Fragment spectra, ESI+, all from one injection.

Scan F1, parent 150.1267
strong (>30%): 134.096 [C9H12N+] 135.104 150.128 [C10H16N+ (precursor)]
medium (5-30%): 71.905 90.979 95.075 106.065 [C7H8N+] 107.082 114.955 118.068 119.070 120.084 120.101 121.087 122.093 135.044 135.128 136.104
weak (<5%): 135.885
ID: Best ion formula, uncertain: C10H16N+. This scan alone may not settle the call. Retention 1.0 min.

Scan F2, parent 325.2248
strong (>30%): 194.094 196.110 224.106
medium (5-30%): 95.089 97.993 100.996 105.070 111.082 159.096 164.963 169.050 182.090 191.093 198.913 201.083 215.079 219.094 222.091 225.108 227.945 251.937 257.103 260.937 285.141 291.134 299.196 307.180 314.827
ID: Best ion formula, uncertain: C21H29N2O+. This scan alone may not settle the call. Much of the strong signal is not assigned to this ion. Retention 4.7 min.

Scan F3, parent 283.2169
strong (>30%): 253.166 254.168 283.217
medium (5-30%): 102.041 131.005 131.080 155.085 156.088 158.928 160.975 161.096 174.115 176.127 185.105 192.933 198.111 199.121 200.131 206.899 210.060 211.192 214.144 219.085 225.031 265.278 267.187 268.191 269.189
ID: The ion is C19H27N2+. This scan alone may not settle the call. Much of the strong signal is not assigned to this ion. Retention 4.9 min.

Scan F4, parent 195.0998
strong (>30%): 95.051 [C6H7O+] 121.029 [C7H5O2+]
medium (5-30%): 93.035 98.095 109.104 111.044 [C6H7O2+] 122.029 123.081 [C8H11O+] 134.945 140.968 141.070 [C11H9+] 143.957 149.056 149.095 [C10H13O+] 157.017
ID: Best ion formula, uncertain: C11H15O3+. Retention 5.6 min.

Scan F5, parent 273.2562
strong (>30%): 107.087 [C8H11+] 108.094 137.133 [C10H17+] 149.132 [C11H17+]
medium (5-30%): 91.053 [C7H7+] 93.072 95.087 [C7H11+] 105.073 109.100 121.099 123.083 123.120 128.087 131.082 132.996 140.919 144.064 145.102 [C11H13+] 146.061 150.132 161.139 173.100 174.099 183.991 187.068 211.122 225.171 231.092
ID: Best ion formula, uncertain: C20H33+. Retention 5.8 min.

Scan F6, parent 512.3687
strong (>30%): 104.107 [C5H14NO+] 184.073 [C5H15NO4P+] 512.369 [C25H55NO7P+ (precursor)]
medium (5-30%): 96.087 98.982 106.107 107.964 125.005 158.079 175.966 181.049 [C9H9O4+] 183.010 236.935 244.042 259.075 266.138 275.055 310.916 347.662 397.164 399.304 [C23H44O3P+] 423.194 433.276 447.256 453.304 469.337 494.350 510.376
ID: C25H55NO7P+; most likely C25H54NO7P as [M+H]+. No structure assigned. Class: Glycerophospholipids. This scan alone may not settle the call. Retention 6.1 min.
Structure candidates for C25H54NO7P [M+H]+, most likely first: 1-O-(2-methoxyhexadecyl)-glycerol-3-phosphocholine, CCCCCCCCCCCCCCC(COCC(O)COP(=O)([O-])OCC[N+](C)(C)C)OC (38%) | not listed (62%)

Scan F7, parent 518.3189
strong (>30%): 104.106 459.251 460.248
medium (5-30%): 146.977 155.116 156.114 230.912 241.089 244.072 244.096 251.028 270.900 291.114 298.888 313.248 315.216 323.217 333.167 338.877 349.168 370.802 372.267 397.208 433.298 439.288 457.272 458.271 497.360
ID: Best ion formula, uncertain: C24H50NNaO7P+. This scan alone may not settle the call. Retention 6.3 min.

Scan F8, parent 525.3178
strong (>30%): 465.296 [C28H42NaO4+]
medium (5-30%): 111.078 [C5H12NaO+] 113.060 [C6H9O2+] 116.053 123.081 [C8H11O+] 153.067 184.072 222.150 258.106 313.107 [C16H18NaO5+] 326.898 333.167 341.303 [C21H41O3+] 351.276 [C18H39O6+] 356.262 367.246 371.154 391.068 405.197 441.121 457.254 [C25H38NaO6+] 466.302 466.355 483.351 487.221 494.359 505.408 508.387
ID: Best ion formula, uncertain: C30H46NaO6+. Retention 6.7 min.

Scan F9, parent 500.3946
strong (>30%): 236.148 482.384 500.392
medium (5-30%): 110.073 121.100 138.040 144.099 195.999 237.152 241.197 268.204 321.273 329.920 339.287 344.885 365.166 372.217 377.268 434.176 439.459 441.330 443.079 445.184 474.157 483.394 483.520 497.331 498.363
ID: Best ion formula, uncertain: C28H54NO6+. Retention 6.7 min.

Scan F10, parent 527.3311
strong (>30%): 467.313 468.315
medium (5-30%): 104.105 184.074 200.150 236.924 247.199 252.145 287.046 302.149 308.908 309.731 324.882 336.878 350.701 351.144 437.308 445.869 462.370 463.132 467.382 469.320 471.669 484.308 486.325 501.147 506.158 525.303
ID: Best ion formula, uncertain: C30H48NaO6+. This scan alone may not settle the call. Retention 6.9 min.

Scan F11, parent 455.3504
strong (>30%): 135.117 [C10H15+] 137.092 171.115 [C13H15+] 187.146 [C14H19+] 205.155
medium (5-30%): 105.070 [C8H9+] 107.085 [C8H11+] 109.103 121.102 [C9H13+] 133.099 [C10H13+] 145.103 156.091 161.097 [C11H13O+] 163.113 [C11H15O+] 169.099 [C13H13+] 175.112 [C12H15O+] 175.146 [C13H19+] 177.131 193.158 [C13H21O+] 206.165 211.149 [C16H19+] 213.168 216.190 217.145 227.190 267.211 [C20H27+] 363.268 455.346 [C30H47O3+ (precursor)]
ID: Best ion formula, uncertain: C30H47O3+. Retention 7.1 min.

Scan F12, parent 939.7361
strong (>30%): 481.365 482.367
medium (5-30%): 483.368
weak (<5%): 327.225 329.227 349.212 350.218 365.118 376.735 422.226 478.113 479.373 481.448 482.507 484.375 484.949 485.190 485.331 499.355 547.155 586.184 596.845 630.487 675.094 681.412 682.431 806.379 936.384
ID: Best ion formula, uncertain: C60H100NaO6+. Retention 7.9 min.

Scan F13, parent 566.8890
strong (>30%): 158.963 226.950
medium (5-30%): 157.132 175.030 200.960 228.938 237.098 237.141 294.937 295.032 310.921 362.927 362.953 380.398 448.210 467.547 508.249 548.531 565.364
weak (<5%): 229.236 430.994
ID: Reads as inorganic or metal-containing ion. Retention 9.4 min.

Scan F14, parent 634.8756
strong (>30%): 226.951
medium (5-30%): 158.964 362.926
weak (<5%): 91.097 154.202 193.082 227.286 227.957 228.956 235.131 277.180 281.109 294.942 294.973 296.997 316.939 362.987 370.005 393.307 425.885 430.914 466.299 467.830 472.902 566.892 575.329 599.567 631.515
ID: Reads as inorganic or metal-containing ion. Retention 10.9 min.

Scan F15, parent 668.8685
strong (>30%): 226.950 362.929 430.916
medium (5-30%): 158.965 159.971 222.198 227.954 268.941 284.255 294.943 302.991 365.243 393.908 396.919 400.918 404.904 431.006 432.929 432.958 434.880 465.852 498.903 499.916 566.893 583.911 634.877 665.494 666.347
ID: Reads as inorganic or metal-containing ion. Retention 11.3 min.

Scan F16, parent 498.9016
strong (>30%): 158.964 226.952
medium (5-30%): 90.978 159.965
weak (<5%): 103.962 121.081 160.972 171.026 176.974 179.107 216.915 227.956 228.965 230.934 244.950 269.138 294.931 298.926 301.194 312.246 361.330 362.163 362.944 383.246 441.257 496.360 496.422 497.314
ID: Reads as inorganic or metal-containing ion. Retention 12.3 min.

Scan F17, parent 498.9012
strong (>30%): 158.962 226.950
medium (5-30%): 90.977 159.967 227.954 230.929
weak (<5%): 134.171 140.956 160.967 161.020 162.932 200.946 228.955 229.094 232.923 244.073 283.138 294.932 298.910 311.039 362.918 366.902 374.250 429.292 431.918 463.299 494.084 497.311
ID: Reads as inorganic or metal-containing ion. Retention 12.9 min.

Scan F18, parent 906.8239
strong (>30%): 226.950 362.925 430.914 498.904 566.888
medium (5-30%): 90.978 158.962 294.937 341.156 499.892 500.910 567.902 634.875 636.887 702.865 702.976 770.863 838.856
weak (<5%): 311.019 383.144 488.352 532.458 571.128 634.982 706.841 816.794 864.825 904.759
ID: Probably not a sample metabolite as such: salt cluster ion, C13H13O26Na14+. Retention 12.9 min.

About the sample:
Species named by the depositors: Scleractinia
Mass spectrometer: maXis
Study design: Scrapings from autonomous reef monitoring structures (ARMS) deployed around Papua New Guinea along a known pH gradient were profiled by LC-MS. The study aims to relate the metabolomes of the reef communities to the pH gradient.
Preparation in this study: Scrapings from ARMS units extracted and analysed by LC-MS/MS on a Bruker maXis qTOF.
Method: maXis qTOF LC-MS
Material: ARMS unit scrapings
Setting: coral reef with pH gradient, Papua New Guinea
Data set: Papua New Guinea pH gradient ARMS
